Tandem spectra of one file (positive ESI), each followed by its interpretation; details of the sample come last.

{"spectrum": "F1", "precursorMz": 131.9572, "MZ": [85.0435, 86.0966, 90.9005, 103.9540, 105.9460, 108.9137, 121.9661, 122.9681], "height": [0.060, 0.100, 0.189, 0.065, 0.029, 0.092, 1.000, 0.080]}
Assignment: Reads as inorganic or metal-containing ion. Retention time: 401 s.

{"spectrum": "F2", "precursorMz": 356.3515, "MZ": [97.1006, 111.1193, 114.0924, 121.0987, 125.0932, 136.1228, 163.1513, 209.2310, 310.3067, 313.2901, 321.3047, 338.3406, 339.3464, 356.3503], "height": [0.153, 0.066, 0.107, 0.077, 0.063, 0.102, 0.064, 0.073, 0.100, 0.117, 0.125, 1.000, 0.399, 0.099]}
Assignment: Composition C22H46NO2+; not identified further. A better scan would help confirm this. Retention time: 427 s.
Fragment ions: 97.1006 C7H13+ | 338.3406 C22H44NO+ | 356.3503 C22H46NO2+ (precursor)

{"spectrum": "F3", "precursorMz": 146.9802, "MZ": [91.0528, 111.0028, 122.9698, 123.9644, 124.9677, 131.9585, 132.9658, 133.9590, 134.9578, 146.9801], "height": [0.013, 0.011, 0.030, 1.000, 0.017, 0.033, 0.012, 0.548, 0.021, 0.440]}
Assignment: Reads as inorganic or metal-containing ion. Retention time: 370 s.

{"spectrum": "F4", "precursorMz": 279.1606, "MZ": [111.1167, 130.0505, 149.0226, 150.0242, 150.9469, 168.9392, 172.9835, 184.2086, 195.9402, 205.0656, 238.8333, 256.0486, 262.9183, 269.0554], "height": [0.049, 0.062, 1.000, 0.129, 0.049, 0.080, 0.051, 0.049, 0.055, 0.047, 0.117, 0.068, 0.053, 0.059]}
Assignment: [M+H]+ of C16H22O4; a weak lead is Dibutyl phthalate, CCCCOC(=O)c1ccccc1C(=O)OCCCC or something close to it. Class: Benzene and substituted derivatives. A better scan would help confirm this. Retention time: 375 s.
Fragment ions: 111.1167 C8H15+ | 149.0226 C8H5O3+
Candidates for C16H22O4 [M+H]+, with the chance of each: 0.57 Dibutyl phthalate, CCCCOC(=O)c1ccccc1C(=O)OCCCC | 0.10 Diisobutyl phthalate, CC(C)COC(=O)c1ccccc1C(=O)OCC(C)C | 0.33 something else

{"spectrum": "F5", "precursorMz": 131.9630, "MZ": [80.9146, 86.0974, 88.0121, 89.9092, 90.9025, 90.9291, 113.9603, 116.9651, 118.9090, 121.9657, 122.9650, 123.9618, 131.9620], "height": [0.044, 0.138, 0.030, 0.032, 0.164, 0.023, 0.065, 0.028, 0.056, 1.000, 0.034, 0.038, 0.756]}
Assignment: Reads as inorganic or metal-containing ion. A better scan would help confirm this. Retention time: 416 s.

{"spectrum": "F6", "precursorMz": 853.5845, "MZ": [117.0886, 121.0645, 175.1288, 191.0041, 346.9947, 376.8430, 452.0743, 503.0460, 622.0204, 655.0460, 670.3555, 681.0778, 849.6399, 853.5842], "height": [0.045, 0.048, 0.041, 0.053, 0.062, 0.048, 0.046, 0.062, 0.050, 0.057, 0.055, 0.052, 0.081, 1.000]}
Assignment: Ion formula probably C42H86NaO15+. This ion alone may not settle the call. Retention time: 363 s.

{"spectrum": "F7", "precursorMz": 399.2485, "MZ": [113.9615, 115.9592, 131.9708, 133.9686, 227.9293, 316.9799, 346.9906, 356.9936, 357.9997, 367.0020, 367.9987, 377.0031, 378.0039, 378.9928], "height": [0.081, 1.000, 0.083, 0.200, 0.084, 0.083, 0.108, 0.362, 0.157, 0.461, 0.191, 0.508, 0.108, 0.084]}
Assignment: Ion formula probably C18H40O7P+. A better scan would help confirm this. Much of the strong signal is not assigned to this ion. Retention time: 368 s.

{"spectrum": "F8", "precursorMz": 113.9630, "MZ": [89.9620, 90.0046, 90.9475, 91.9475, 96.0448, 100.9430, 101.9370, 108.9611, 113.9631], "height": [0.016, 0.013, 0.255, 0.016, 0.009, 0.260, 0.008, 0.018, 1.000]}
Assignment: Reads as inorganic or metal-containing ion. Retention time: 391 s.

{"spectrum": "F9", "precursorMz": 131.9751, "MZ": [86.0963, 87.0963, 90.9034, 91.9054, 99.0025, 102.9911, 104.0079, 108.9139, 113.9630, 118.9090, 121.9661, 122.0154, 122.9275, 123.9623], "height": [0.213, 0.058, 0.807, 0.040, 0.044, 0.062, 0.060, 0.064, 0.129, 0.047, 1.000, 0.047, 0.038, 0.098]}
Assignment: Reads as inorganic or metal-containing ion. Retention time: 368 s.

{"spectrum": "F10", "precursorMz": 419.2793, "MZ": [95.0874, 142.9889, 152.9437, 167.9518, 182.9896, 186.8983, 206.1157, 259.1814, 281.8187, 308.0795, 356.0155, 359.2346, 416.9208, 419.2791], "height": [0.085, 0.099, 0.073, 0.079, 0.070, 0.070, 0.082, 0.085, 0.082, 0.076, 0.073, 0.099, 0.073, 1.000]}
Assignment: Ion formula probably C25H39O5+. A better scan would help confirm this. Retention time: 387 s.

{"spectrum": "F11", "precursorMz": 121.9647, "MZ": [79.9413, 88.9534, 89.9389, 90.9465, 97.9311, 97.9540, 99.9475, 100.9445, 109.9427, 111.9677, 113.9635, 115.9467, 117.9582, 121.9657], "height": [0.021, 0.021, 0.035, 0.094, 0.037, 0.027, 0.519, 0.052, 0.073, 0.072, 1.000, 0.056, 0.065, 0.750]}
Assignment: Reads as inorganic or metal-containing ion. Retention time: 383 s.

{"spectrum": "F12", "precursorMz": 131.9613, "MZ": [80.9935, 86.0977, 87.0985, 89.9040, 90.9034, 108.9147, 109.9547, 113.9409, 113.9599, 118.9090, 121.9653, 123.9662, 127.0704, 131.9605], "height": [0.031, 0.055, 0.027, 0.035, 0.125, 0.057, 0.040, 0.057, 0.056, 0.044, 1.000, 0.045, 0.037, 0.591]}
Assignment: Reads as inorganic or metal-containing ion. Retention time: 384 s.

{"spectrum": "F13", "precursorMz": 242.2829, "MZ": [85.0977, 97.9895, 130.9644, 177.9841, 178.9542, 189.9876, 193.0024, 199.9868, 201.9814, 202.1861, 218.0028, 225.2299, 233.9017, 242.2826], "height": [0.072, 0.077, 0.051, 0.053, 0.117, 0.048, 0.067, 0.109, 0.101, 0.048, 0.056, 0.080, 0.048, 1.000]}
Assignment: Ion formula probably C16H36N+. A better scan would help confirm this. Retention time: 367 s.

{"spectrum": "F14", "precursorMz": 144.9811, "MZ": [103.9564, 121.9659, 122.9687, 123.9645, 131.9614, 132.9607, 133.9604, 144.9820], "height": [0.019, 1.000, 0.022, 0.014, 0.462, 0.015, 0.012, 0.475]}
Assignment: Reads as inorganic or metal-containing ion. Retention time: 385 s.

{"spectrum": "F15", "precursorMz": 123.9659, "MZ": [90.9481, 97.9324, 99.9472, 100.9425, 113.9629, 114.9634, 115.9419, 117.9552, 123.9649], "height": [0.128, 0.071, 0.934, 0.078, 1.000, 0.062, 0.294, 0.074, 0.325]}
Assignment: Reads as inorganic or metal-containing ion. Retention time: 395 s.

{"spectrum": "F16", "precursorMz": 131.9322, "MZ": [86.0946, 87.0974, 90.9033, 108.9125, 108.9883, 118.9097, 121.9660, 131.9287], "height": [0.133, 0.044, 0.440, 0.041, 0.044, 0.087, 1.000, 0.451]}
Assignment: Reads as inorganic or metal-containing ion. Retention time: 393 s.

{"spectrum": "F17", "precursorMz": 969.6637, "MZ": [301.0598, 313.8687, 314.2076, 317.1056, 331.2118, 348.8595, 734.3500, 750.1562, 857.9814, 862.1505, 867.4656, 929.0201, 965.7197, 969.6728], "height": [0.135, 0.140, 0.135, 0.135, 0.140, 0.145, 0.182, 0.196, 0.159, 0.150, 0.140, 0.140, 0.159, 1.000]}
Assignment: Ion formula probably C48H98NaO17+. This ion alone may not settle the call. Much of the strong signal is not assigned to this ion. Retention time: 395 s.

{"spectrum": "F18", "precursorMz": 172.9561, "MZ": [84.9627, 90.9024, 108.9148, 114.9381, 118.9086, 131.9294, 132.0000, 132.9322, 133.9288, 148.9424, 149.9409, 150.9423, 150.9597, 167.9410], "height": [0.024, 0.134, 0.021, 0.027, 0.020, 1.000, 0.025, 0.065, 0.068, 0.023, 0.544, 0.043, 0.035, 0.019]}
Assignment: Reads as inorganic or metal-containing ion. Retention time: 362 s.

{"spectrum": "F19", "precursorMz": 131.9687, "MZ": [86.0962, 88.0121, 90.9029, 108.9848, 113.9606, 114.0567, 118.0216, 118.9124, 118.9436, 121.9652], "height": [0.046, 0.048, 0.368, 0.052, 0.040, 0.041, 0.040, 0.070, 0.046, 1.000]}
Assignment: Reads as inorganic or metal-containing ion. Retention time: 363 s.

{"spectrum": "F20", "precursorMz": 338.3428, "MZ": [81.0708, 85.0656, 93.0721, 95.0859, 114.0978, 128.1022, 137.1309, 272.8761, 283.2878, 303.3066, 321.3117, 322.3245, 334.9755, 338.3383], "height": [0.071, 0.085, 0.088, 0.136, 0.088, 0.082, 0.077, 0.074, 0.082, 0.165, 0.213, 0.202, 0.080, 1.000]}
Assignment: Neutral losses: H2O + NH3 to 303.3066. Retention time: 426 s.

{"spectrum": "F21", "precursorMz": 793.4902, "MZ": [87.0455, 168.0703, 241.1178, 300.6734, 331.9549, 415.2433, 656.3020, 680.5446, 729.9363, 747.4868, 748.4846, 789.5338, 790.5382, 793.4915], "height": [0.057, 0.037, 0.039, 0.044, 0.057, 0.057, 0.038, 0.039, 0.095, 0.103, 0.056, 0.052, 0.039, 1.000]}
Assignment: Composition C38H74NaO15+; not identified further. This ion alone may not settle the call. Retention time: 401 s.

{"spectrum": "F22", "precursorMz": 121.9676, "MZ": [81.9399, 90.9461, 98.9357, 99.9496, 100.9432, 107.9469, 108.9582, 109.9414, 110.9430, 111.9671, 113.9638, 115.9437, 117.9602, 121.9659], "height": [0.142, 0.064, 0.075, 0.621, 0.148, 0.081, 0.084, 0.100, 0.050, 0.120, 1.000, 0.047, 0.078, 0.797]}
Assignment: Reads as inorganic or metal-containing ion. Retention time: 407 s.

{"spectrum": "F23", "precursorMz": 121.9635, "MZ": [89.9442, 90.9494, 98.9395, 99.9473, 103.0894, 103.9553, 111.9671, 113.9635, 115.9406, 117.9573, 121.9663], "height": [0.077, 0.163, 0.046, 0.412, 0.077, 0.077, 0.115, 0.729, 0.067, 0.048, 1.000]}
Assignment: Reads as inorganic or metal-containing ion. Retention time: 418 s.

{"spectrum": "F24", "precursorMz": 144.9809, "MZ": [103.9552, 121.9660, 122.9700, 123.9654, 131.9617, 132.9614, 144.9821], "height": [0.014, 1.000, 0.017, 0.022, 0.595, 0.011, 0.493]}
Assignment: Reads as inorganic or metal-containing ion. Retention time: 419 s.

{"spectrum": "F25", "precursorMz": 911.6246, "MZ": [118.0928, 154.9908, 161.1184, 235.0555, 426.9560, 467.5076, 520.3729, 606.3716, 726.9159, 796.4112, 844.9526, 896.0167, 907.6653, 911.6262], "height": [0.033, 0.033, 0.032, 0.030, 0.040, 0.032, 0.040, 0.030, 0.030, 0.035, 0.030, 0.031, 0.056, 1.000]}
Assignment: Ion formula probably C45H92NaO16+. This ion alone may not settle the call. Retention time: 381 s.

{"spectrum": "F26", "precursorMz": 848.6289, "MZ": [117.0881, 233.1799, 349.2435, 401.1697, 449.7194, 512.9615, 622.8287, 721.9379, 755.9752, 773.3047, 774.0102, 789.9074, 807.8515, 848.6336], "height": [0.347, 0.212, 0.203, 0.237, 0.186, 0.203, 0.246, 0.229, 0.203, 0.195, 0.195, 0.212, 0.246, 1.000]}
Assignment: Ion formula probably C42H90NO15+. A better scan would help confirm this. Much of the strong signal is not assigned to this ion. Retention time: 366 s.

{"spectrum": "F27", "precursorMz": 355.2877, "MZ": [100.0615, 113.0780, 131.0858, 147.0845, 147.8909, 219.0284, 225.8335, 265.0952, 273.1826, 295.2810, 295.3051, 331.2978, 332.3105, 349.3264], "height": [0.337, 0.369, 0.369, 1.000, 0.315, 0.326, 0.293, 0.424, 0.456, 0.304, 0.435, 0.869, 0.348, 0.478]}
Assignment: Unknown. Retention time: 414 s.

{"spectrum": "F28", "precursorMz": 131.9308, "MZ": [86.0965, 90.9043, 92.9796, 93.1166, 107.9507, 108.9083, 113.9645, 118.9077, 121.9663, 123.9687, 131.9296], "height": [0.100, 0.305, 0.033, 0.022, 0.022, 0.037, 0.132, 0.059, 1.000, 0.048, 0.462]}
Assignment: Reads as inorganic or metal-containing ion. Retention time: 371 s.

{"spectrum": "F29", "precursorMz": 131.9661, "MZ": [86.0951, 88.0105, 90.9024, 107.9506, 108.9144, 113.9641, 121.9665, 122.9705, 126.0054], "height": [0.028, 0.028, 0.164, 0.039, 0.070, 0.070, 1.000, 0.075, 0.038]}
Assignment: Reads as inorganic or metal-containing ion. Retention time: 404 s.

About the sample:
Acquired on: maXis
Study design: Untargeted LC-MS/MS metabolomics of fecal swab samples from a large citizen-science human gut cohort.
Sample metadata: run type: blank
Project: AmericanGut3K dataset
